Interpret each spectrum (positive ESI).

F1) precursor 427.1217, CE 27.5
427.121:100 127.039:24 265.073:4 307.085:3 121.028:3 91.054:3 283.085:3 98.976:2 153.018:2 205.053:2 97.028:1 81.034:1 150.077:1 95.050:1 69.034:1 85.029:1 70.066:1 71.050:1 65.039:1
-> By mass alone: 127.039 C6H7O3+, 121.028 C7H5O2+, 97.028 C5H5O2+, 95.050 C6H7O+, 91.054 C7H7+, 85.029 C4H5O2+, 81.034 C5H5O+. No confident formula. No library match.

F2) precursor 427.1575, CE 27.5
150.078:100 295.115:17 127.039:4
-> [M+H]+ of C16H22N6O8; best candidate, uncertain: CC(O)C(NC(=O)N(C)c1ncnc2c1ncn2C1OC(CO)C(O)C1O)C(=O)O. Class: Purine nucleosides. (p = 0.51).
Possible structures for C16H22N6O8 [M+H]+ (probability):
  CC(O)C(NC(=O)N(C)c1ncnc2c1ncn2C1OC(CO)C(O)C1O)C(=O)O 51%
  other 49%
Peak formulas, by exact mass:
  127.039 C6H7O3+
  150.078 C6H8N5+
  295.115 C11H15N6O4+

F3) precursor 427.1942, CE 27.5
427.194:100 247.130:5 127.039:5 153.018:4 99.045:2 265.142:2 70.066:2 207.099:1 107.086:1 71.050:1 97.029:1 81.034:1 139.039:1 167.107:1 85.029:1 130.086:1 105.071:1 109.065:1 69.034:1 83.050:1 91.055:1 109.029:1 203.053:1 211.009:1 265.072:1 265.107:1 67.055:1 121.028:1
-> Neutral losses: C6H10O5 to 265.142, C6H12O6 to 247.130. By mass alone: 167.107 C10H15O2+, 153.018 C7H5O4+, 139.039 C7H7O3+, 130.086 C6H12NO2+, 127.039 C6H7O3+, 109.065 C7H9O+, 109.029 C6H5O2+, 107.086 C8H11+, 99.045 C5H7O2+, 97.029 C5H5O2+, 91.055 C7H7+, 67.055 C5H7+. No confident formula. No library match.

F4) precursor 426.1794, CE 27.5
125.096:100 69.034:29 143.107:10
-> By mass alone: 143.107 C8H15O2+, 125.096 C8H13O+. Formula candidates: C17H32NO9S+, score 0.17. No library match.

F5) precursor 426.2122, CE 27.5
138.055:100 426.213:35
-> By mass alone: 138.055 C7H8NO2+. Formula candidates: C21H32NO8+, score 0.89. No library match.

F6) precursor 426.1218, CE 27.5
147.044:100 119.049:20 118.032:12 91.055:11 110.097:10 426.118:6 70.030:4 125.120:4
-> By mass alone: 110.097 C7H12N+. Formula candidates: C19H24NO8S+, score 0.39. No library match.

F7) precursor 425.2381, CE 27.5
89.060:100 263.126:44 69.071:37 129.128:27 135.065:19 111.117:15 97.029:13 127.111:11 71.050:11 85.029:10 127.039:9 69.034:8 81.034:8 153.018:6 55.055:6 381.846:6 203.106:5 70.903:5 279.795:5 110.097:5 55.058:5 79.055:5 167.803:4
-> By mass alone: 135.065 C5H11O4+, 129.128 C8H17O+, 127.039 C6H7O3+, 111.117 C8H15+, 97.029 C5H5O2+, 81.034 C5H5O+. No confident formula. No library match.

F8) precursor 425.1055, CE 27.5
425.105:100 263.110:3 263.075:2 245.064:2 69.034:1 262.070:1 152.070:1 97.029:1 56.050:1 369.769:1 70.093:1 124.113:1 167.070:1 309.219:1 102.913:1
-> By mass alone: 152.070 C8H10NO2+, 124.113 C8H14N+, 97.029 C5H5O2+, 69.034 C4H5O+, 56.050 C3H6N+. No confident formula. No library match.

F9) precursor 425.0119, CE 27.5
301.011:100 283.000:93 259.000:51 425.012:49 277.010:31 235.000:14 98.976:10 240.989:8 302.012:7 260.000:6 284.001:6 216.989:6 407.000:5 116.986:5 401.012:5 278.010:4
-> Reads as metal adduct ion. (p = 0.53).

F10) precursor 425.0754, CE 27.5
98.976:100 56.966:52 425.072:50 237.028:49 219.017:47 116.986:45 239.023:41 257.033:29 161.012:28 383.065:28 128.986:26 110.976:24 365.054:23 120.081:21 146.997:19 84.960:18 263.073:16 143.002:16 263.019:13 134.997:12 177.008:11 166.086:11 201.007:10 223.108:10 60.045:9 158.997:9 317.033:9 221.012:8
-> Likely calcium adduct ion: CaC17H21O10+. (p = 0.85).

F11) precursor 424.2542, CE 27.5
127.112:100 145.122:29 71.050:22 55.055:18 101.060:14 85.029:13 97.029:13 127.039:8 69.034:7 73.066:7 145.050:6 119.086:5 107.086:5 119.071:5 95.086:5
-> Best ion formula, uncertain: C19H38NO9+. (p = 0.65).
Peak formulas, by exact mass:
  55.055 C4H7+
  69.034 C4H5O+
  71.050 C4H7O+
  73.066 C4H9O+
  85.029 C4H5O2+
  95.086 C7H11+
  97.029 C5H5O2+
  101.060 C5H9O2+
  107.086 C8H11+
  119.071 C5H11O3+
  119.086 C9H11+
  127.039 C6H7O3+
  127.112 C8H15O+
  145.050 C6H9O4+
  145.122 C8H17O2+

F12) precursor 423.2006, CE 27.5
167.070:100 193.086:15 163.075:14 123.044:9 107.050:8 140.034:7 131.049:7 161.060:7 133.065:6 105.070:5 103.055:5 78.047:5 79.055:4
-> [M+H]+ of C22H30O8; best candidate, uncertain: 5,5'-Dimethoxysecoisolariciresinol, COc1cc(CC(CO)C(CO)Cc2cc(OC)c(O)c(OC)c2)cc(OC)c1O. Class: Dibenzylbutane lignans. (p = 0.54).
Possible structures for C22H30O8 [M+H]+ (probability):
  5,5'-Dimethoxysecoisolariciresinol, COc1cc(CC(CO)C(CO)Cc2cc(OC)c(O)c(OC)c2)cc(OC)c1O 54%
  COc1cc(CC(O)C(O)CC(O)CCc2cc(OC)c(O)c(OC)c2)ccc1O 4%
  other 42%
Peak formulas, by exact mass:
  79.055 C6H7+
  103.055 C8H7+
  105.070 C8H9+
  107.050 C7H7O+
  123.044 C7H7O2+
  131.049 C9H7O+
  133.065 C9H9O+
  161.060 C10H9O2+
  163.075 C10H11O2+
  167.070 C9H11O3+
  193.086 C11H13O3+

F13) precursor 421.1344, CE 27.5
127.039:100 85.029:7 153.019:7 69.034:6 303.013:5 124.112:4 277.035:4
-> Likely Cc1occc(=O)c1OC1OC(COC2OCC(O)(CO)C2O)C(O)C(O)C1O or a close isomer (C17H24O12, [M+H]+). (p = 0.74).
Peak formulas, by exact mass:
  69.034 C4H5O+
  85.029 C4H5O2+
  127.039 C6H7O3+
  153.019 C7H5O4+

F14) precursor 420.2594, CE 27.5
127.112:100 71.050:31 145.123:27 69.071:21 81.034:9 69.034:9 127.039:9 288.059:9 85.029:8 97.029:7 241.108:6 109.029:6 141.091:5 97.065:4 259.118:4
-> Best ion formula, uncertain: C20H38NO8+. (p = 0.81).
Peak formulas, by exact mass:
  69.034 C4H5O+
  69.071 C5H9+
  71.050 C4H7O+
  81.034 C5H5O+
  85.029 C4H5O2+
  97.029 C5H5O2+
  97.065 C6H9O+
  109.029 C6H5O2+
  127.039 C6H7O3+
  127.112 C8H15O+
  141.091 C8H13O2+
  145.123 C8H17O2+
  259.118 C12H19O6+

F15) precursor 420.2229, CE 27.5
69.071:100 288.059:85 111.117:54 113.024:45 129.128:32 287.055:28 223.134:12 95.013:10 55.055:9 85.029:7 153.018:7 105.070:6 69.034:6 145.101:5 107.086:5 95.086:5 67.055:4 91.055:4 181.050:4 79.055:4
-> By mass alone: 145.101 C11H13+, 129.128 C8H17O+, 113.024 C5H5O3+, 111.117 C8H15+, 107.086 C8H11+, 105.070 C8H9+, 85.029 C4H5O2+. No confident formula. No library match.

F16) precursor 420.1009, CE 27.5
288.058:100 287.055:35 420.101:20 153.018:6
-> Neutral losses: C5H8O4 to 288.058. By mass alone: 153.018 C7H5O4+. No confident formula. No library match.

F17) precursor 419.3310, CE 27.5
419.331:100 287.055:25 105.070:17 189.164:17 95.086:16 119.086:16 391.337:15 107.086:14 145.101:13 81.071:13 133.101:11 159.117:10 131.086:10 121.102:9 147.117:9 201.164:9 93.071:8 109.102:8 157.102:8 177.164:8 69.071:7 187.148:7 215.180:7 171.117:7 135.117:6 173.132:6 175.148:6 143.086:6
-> Best ion formula, uncertain: C30H43O+. (p = 0.76).
Peak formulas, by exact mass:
  69.071 C5H9+
  81.071 C6H9+
  93.071 C7H9+
  95.086 C7H11+
  105.070 C8H9+
  107.086 C8H11+
  109.102 C8H13+
  119.086 C9H11+
  121.102 C9H13+
  131.086 C10H11+
  133.101 C10H13+
  135.117 C10H15+
  143.086 C11H11+
  145.101 C11H13+
  147.117 C11H15+
  157.102 C12H13+
  159.117 C12H15+
  171.117 C13H15+
  173.132 C13H17+
  175.148 C13H19+
  177.164 C13H21+
  187.148 C14H19+
  189.164 C14H21+
  201.164 C15H21+
  215.180 C16H23+
  391.337 C29H43+
  419.331 C30H43O+ precursor

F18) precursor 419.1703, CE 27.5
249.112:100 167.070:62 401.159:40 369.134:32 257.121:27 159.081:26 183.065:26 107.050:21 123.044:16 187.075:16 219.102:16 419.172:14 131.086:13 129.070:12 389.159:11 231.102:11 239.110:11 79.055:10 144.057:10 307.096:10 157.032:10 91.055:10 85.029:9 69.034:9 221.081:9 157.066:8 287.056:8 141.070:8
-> Likely syringaresinol, COc1cc(C2OCC3C(c4cc(OC)c(O)c(OC)c4)OCC23)cc(OC)c1O or a close isomer (C22H26O8, [M+H]+). (p = 0.74).
Possible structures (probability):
  syringaresinol, COc1cc(C2OCC3C(c4cc(OC)c(O)c(OC)c4)OCC23)cc(OC)c1O as [M+H]+ 48%
  COc1cc2c(c(OC)c1O)OCC1Cc3cc(OC)c(O)c(OC)c3C2C1CO as [M+H]+ 4%
  COc1cc(C2OC(c3cc(OC)c(O)c(OC)c3)C(CO)C2CO)cc(OC)c1O as [M+H-H2O]+ 4%
  other 44%
Peak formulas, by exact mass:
  69.034 C4H5O+
  79.055 C6H7+
  85.029 C4H5O2+
  91.055 C7H7+
  107.050 C7H7O+
  123.044 C7H7O2+
  129.070 C10H9+
  131.086 C10H11+
  141.070 C11H9+
  157.066 C11H9O+
  159.081 C11H11O+
  167.070 C9H11O3+
  183.065 C9H11O4+
  187.075 C12H11O2+
  219.102 C13H15O3+
  221.081 C12H13O4+
  231.102 C14H15O3+
  249.112 C14H17O4+
  287.056 C15H11O6+
  307.096 C19H15O4+
  369.134 C21H21O6+
  401.159 C22H25O7+
  419.172 C22H27O8+ precursor

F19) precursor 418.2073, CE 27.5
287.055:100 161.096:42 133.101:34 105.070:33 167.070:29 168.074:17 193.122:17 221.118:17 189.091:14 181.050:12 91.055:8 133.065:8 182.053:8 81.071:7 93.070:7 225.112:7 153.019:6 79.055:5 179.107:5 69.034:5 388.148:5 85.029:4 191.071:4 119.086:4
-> C19H32NO9+; most likely C19H28O9 as [M+NH4]+. No structure assigned. (p = 0.95).
Peak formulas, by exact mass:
  69.034 C4H5O+
  79.055 C6H7+
  81.071 C6H9+
  85.029 C4H5O2+
  91.055 C7H7+
  93.070 C7H9+
  105.070 C8H9+
  119.086 C9H11+
  133.065 C9H9O+
  133.101 C10H13+
  153.019 C7H5O4+
  161.096 C11H13O+
  167.070 C9H11O3+
  179.107 C11H15O2+
  181.050 C9H9O4+
  189.091 C12H13O2+
  191.071 C11H11O3+
  193.122 C12H17O2+
  221.118 C13H17O3+
  225.112 C12H17O4+

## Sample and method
Species named by the depositors: Punica granatum
Instrument: Q Exactive
Project: Reference metabolome of Punica granatum, several tissues, redundant spectra removed
